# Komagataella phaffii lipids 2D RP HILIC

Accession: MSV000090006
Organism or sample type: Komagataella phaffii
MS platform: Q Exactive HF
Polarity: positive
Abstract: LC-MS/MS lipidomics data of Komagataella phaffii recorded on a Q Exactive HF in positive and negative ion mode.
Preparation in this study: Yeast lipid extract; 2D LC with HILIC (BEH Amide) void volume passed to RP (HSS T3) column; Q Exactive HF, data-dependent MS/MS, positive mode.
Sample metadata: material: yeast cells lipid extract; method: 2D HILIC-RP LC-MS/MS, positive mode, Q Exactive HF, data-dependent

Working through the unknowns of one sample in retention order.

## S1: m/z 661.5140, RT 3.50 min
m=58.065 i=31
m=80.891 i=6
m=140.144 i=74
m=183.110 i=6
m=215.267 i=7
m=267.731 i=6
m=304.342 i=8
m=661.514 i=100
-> By mass alone: 140.144 C9H18N+, 58.065 C3H8N+. No confident formula. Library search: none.

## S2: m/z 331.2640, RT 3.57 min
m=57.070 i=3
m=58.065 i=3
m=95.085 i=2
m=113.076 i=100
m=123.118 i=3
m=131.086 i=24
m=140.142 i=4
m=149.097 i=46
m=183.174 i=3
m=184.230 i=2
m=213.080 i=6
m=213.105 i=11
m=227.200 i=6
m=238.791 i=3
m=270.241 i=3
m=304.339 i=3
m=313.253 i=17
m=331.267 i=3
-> Precursor loses H2O to 313.253. By mass alone: 149.097 C10H13O+, 131.086 C10H11+. No confident formula. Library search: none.

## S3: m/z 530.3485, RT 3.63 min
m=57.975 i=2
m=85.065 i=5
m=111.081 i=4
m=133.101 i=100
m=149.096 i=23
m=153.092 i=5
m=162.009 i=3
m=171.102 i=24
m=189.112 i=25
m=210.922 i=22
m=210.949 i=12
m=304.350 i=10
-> Likely formula C31H44O6 ([M+NH4]+, ion C31H48NO6+). Class: Benzene and substituted derivatives. Estimated probability 0.84.
Annotated peaks: 85.065 = C5H9O+; 133.101 = C10H13+; 149.096 = C10H13O+; 153.092 = C9H13O2+; 171.102 = C9H15O3+; 189.112 = C9H17O4+

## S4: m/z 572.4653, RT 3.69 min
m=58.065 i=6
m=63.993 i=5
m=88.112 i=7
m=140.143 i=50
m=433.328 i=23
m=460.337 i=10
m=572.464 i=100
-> By mass alone: 140.143 C9H18N+, 88.112 C5H14N+, 58.065 C3H8N+. No confident formula. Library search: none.

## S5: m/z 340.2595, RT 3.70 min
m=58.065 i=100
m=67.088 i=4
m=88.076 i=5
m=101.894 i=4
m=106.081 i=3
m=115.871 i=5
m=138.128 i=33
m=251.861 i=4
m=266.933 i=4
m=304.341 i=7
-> Tentative composition C18H34N3O3+. Estimated probability 0.53.
Annotated peaks: 58.065 = C3H8N+; 88.076 = C4H10NO+; 138.128 = C9H16N+

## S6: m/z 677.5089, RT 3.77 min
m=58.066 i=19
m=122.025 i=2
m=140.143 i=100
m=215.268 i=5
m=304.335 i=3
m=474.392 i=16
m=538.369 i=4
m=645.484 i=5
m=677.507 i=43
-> By mass alone: 140.143 C9H18N+, 58.066 C3H8N+. Tentative formulas, best first: C37H70N2NaO7+ 0.12. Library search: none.

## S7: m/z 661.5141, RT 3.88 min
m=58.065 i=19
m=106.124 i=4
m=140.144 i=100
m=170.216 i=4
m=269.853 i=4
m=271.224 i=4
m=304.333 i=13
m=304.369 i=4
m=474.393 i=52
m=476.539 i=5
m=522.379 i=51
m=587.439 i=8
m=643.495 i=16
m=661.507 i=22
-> By mass alone: 140.144 C9H18N+, 58.065 C3H8N+. No confident formula. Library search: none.

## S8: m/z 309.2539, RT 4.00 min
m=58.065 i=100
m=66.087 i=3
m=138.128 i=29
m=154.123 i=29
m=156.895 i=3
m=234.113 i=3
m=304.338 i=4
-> Tentative composition C18H33N2O2+. Estimated probability 0.53.
Annotated peaks: 58.065 = C3H8N+; 138.128 = C9H16N+; 154.123 = C9H16NO+

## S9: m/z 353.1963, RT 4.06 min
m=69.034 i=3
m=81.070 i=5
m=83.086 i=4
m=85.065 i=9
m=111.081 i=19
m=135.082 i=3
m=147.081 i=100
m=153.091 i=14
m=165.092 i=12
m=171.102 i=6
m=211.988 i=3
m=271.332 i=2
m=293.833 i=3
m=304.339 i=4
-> Likely formula C19H28O6 ([M+H]+, ion C19H29O6+). Estimated probability 0.90.
Annotated peaks: 81.070 = C6H9+; 85.065 = C5H9O+; 111.081 = C7H11O+; 147.081 = C10H11O+; 153.091 = C9H13O2+; 165.092 = C10H13O2+; 171.102 = C9H15O3+

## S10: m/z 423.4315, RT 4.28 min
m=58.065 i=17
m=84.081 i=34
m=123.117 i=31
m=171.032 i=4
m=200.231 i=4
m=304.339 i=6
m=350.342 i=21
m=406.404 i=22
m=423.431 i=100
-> Likely N-(2,2,6,6-tetramethylpiperidin-4-yl)octadecanamide, CCCCCCCCCCCCCCCCCC(=O)NC1CC(C)(C)NC(C)(C)C1 or a close isomer (C27H54N2O, [M+H]+). Class: Fatty Acyls. Estimated probability 0.75.
Annotated peaks: 58.065 = C3H8N+; 84.081 = C5H10N+; 123.117 = C9H15+; 350.342 = C23H44NO+ (loss of C4H11N); 406.404 = C27H52NO+ (loss of NH3); 423.431 = C27H55N2O+ (precursor)
Candidates for C27H54N2O [M+H]+, with the chance of each: N-(2,2,6,6-tetramethylpiperidin-4-yl)octadecanamide, CCCCCCCCCCCCCCCCCC(=O)NC1CC(C)(C)NC(C)(C)C1: 75%; not listed: 25%

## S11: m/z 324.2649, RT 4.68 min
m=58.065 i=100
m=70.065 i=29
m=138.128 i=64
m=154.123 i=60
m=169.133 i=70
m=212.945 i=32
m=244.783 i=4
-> Tentative composition C18H34N3O2+. Estimated probability 0.78.
Annotated peaks: 58.065 = C3H8N+; 70.065 = C4H8N+; 138.128 = C9H16N+; 154.123 = C9H16NO+; 169.133 = C9H17N2O+

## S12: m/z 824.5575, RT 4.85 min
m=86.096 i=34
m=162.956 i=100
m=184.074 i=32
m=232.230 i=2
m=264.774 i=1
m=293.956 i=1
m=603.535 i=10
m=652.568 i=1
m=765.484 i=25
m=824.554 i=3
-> Precursor loses C3H9N to 765.484. By mass alone: 86.096 C5H12N+. No confident formula. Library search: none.

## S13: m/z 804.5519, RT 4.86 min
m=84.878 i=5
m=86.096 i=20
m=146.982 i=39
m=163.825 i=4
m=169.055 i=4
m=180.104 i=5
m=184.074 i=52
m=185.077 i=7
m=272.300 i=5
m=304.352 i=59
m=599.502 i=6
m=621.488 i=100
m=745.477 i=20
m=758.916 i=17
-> Tentative composition C44H80NNaO8P+. Class: Glycerophospholipids. Estimated probability 0.62.
Annotated peaks: 86.096 = C5H12N+; 146.982 = C2H5NaO4P+; 745.477 = C41H71NaO8P+ (loss of C3H9N)

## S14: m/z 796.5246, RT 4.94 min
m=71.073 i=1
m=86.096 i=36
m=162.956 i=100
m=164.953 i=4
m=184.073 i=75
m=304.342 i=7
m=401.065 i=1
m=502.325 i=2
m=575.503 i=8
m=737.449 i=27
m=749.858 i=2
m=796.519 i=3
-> Tentative composition C42H80KNO8P+. Estimated probability 0.50.
Annotated peaks: 86.096 = C5H12N+; 162.956 = C2H5KO4P+; 575.503 = C37H67O4+; 737.449 = C39H71KO8P+ (loss of C3H9N); 796.519 = C42H80KNO8P+ (precursor)

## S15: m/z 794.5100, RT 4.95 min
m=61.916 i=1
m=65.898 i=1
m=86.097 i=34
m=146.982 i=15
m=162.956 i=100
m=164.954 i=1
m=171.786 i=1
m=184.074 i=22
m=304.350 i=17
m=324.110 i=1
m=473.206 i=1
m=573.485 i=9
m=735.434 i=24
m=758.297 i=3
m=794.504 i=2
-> Probably PC 34:3, C42H78NO8P, as [M+K]+. Estimated probability 0.76.
Annotated peaks: 86.097 = C5H12N+; 162.956 = C2H5KO4P+; 735.434 = C39H69KO8P+ (loss of C3H9N); 794.504 = C42H78KNO8P+ (precursor)

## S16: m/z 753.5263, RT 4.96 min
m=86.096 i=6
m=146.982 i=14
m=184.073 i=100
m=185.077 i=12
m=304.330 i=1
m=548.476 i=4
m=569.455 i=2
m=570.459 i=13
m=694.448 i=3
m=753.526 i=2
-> The ion is C40H76NNaO8P+. Class: Glycerophospholipids. What was isolated is the M+1 isotope of that ion. Estimated probability 0.91.

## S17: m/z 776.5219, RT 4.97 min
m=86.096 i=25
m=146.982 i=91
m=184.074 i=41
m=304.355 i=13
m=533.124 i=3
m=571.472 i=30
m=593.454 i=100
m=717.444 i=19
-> Tentatively the lipid PC 34:4 (C42H76NO8P, [M+Na]+). Estimated probability 0.52.
Annotated peaks: 86.096 = C5H12N+; 146.982 = C2H5NaO4P+; 717.444 = C39H67NaO8P+ (loss of C3H9N)

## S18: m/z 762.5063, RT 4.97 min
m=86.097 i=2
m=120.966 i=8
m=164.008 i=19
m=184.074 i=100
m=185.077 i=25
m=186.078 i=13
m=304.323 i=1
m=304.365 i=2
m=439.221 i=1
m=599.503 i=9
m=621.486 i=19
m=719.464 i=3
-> Tentative composition C41H74NNaO8P+. Class: Glycerophospholipids. Estimated probability 0.74.
Annotated peaks: 164.008 = C2H8NNaO4P+

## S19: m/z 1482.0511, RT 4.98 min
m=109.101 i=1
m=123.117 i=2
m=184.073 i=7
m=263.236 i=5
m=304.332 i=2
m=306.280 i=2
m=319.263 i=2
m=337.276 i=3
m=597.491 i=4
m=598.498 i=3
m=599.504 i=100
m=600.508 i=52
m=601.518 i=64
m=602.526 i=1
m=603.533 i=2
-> The ion is C80H152N2NaO16P2+. This ion alone may not settle the call. Much of the strong signal is not assigned to this ion.
